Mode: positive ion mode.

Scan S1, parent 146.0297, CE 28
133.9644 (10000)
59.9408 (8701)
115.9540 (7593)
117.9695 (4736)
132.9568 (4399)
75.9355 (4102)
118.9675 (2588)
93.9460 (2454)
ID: Reads as inorganic or metal-containing ion. Estimated probability 0.65.

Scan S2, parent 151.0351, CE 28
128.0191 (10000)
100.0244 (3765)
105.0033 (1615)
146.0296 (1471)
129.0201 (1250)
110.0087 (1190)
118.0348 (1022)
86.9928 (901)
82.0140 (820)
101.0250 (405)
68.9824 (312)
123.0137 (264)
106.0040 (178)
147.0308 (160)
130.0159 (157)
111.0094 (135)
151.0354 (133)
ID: Reads as magnesium adduct ion (MgC5H7N2O2+). Estimated probability 0.79.

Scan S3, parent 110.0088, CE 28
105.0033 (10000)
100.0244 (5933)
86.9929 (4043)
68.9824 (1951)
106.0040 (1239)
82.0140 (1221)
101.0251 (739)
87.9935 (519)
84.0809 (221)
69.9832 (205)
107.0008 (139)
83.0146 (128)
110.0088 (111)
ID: Reads as magnesium adduct ion (MgC3H4NO2+). Estimated probability 0.96.

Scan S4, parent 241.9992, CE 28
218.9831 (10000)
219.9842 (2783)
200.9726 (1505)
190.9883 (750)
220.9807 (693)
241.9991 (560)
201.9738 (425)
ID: Reads as inorganic or metal-containing ion. Estimated probability 0.80.

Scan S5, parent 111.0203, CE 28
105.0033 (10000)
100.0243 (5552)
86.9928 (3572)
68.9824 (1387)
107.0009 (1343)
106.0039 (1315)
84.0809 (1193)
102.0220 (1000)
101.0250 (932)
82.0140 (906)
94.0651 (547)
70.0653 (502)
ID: Unknown.

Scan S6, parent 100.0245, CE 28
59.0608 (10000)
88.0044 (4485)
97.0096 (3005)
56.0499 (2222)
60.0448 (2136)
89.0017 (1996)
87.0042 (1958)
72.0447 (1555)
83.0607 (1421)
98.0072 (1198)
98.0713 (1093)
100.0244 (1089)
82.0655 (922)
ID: Unknown.

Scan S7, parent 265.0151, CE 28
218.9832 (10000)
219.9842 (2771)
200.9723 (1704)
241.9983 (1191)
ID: Reads as inorganic or metal-containing ion. Estimated probability 0.80.

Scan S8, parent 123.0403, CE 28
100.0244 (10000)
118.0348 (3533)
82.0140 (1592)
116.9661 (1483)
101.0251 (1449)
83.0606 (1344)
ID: Reads as magnesium adduct ion (MgC4H7N2O+). Estimated probability 0.89.
